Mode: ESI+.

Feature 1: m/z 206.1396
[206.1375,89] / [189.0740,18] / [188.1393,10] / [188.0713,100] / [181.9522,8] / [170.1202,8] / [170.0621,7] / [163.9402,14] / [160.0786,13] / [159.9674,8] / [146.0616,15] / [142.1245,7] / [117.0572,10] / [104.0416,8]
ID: Composition C9H20NO4+; not identified further. This scan alone may not settle the call. Much of the strong signal is not assigned to this ion. tR 1.3 min.

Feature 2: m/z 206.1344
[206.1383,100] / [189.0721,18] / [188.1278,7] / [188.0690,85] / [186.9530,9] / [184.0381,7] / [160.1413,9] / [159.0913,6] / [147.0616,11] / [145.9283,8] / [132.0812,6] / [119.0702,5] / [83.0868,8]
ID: Losses from the precursor: C3H9N to 147.0616. tR 1.3 min.

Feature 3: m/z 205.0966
[205.0983,43] C11H13N2O2+ (precursor) / [189.0732,9] / [188.0707,100] C11H10NO2+ (loss of NH3) / [186.9519,6] / [170.0619,5] / [159.0894,8] / [147.0562,5] C8H7N2O+ (loss of C3H6O) / [146.0576,17] / [145.0571,6]
ID: [M+H]+ of C11H12N2O2; a weak lead is Tryptophan, NC(Cc1c[nH]c2ccccc12)C(=O)O or something close to it. This scan alone may not settle the call. (p = 0.62). tR 1.3 min.
Candidates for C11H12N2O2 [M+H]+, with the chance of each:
0.41 Tryptophan, NC(Cc1c[nH]c2ccccc12)C(=O)O
0.09 2-(1H-indol-3-ylmethylamino)acetic acid, O=C(O)CNCc1c[nH]c2ccccc12
0.50 something else

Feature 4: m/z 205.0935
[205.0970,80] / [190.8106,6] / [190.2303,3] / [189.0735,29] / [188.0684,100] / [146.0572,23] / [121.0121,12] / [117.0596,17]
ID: Formula candidates: C9H12F3N2+ 0.48; C9H14N2NaO2+ 0.11. tR 1.4 min.

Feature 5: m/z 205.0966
[205.0981,16] C11H13N2O2+ (precursor) / [189.0781,20] C11H11NO2+• / [188.0700,100] C11H10NO2+ (loss of NH3) / [170.0581,8] / [164.9509,12] / [157.9746,9] / [146.0614,22] / [144.0612,11] / [118.0659,14] C8H8N+ from *c1c[nH]c2ccccc12 / [90.0868,2]
ID: [M+H]+ of C11H12N2O2, probably Tryptophan, NC(Cc1c[nH]c2ccccc12)C(=O)O. Class: Indoles and derivatives. This scan alone may not settle the call. (p = 0.72). tR 1.5 min.
Candidates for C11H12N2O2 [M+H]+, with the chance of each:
0.72 Tryptophan, NC(Cc1c[nH]c2ccccc12)C(=O)O
0.28 something else

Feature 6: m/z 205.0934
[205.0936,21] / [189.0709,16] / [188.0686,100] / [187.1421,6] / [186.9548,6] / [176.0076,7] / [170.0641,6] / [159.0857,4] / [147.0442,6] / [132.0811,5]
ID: Small ions: 132.0811 C9H10N+. Formula candidates: C9H12F3N2+ 0.45. tR 1.6 min.

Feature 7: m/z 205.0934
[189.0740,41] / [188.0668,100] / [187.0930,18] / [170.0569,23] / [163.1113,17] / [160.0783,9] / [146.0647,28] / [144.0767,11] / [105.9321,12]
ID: Losses from the precursor: NH3 to 188.0668, H2O + NH3 to 170.0569. tR 1.6 min.

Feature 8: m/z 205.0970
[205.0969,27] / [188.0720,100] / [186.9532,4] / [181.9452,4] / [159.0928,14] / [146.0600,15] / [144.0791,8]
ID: Composition C11H13N2O2+; not identified further. This scan alone may not settle the call. tR 1.6 min.

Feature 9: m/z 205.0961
[205.0972,32] C11H13N2O2+ (precursor) / [195.9704,2] / [190.0658,4] / [189.0775,12] C11H11NO2+• / [188.0699,100] C11H10NO2+ (loss of NH3) / [186.9665,3] / [181.9464,3] / [147.0655,4] / [146.0594,11] C9H8NO+ (loss of C2H5NO) / [144.0717,4] / [128.9364,3]
ID: [M+H]+ of C11H12N2O2, probably Tryptophan, NC(Cc1c[nH]c2ccccc12)C(=O)O. Class: Indoles and derivatives. (p = 0.80). tR 1.6 min.
Candidates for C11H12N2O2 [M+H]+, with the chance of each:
0.80 Tryptophan, NC(Cc1c[nH]c2ccccc12)C(=O)O
0.20 something else

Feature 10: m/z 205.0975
[205.0981,40] C11H13N2O2+ (precursor) / [189.0722,11] / [188.0710,100] C11H10NO2+ (loss of NH3) / [170.0607,7] C11H8NO+ (loss of H2O + NH3) / [159.0923,12] C10H11N2+ tryptophan immonium / [146.0533,6] / [144.0827,7] / [132.0779,5] / [125.0057,7] / [118.0676,6] / [117.0549,7]
ID: [M+H]+ of C11H12N2O2, probably Tryptophan, NC(Cc1c[nH]c2ccccc12)C(=O)O. This scan alone may not settle the call. (p = 0.86). tR 1.7 min.
Candidates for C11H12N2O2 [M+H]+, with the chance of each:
0.86 Tryptophan, NC(Cc1c[nH]c2ccccc12)C(=O)O
0.14 something else

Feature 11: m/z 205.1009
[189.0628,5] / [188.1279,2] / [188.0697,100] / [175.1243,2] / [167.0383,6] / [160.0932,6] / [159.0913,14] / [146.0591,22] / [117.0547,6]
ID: Not annotated. tR 1.7 min.

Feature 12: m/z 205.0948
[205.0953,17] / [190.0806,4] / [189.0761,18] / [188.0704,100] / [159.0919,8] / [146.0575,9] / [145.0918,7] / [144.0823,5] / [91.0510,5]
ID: Ion formula probably C9H14N2NaO2+. Another ion of the same compound would help confirm this. tR 1.7 min.

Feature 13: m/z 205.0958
[205.0960,22] C11H13N2O2+ (precursor) / [189.0696,16] / [188.0709,100] C11H10NO2+ (loss of NH3) / [170.0607,3] / [159.9934,2] / [159.0904,8] C10H11N2+ tryptophan immonium / [147.0573,4] / [146.0636,17] / [144.0795,7] C10H10N+ (loss of CH3NO2) / [144.0425,4] / [97.0293,3]
ID: [M+H]+ of C11H12N2O2, probably Tryptophan, NC(Cc1c[nH]c2ccccc12)C(=O)O. (p = 0.82). tR 1.7 min.
Candidates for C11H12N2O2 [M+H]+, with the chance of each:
0.82 Tryptophan, NC(Cc1c[nH]c2ccccc12)C(=O)O
0.18 something else

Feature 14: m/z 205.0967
[205.0960,20] C11H13N2O2+ (precursor) / [190.0531,4] / [189.0746,14] / [188.0698,100] C11H10NO2+ (loss of NH3) / [187.0091,5] / [170.0584,7] / [163.9405,3] / [159.0947,3] / [146.0610,3]
ID: [M+H]+ of C11H12N2O2, probably Tryptophan, NC(Cc1c[nH]c2ccccc12)C(=O)O. This scan alone may not settle the call. (p = 0.79). tR 1.7 min.
Candidates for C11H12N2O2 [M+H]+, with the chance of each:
0.79 Tryptophan, NC(Cc1c[nH]c2ccccc12)C(=O)O
0.21 something else

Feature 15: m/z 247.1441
[247.1422,33] C14H19N2O2+ (precursor) / [241.9500,7] / [229.1061,5] / [189.0735,16] / [188.0690,100] C11H10NO2+ (loss of C3H9N) / [186.9188,6] / [181.0840,5] / [170.0575,6] / [146.0677,6] / [116.0565,4]
ID: Composition C14H19N2O2+; not identified further. This scan alone may not settle the call. (p = 0.92). tR 2.1 min.

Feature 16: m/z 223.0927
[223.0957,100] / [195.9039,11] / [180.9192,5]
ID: Ion formula probably C10H16NaO4+. This scan alone may not settle the call. tR 2.2 min.

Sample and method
Sample origin: Homo sapiens
Acquired on: maXis
Preparation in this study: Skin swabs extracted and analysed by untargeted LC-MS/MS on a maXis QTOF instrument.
Material: skin swab
Clinical group: psoriasis
Dataset: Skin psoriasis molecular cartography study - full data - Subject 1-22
Keywords: Skin, Psoriasis
Repository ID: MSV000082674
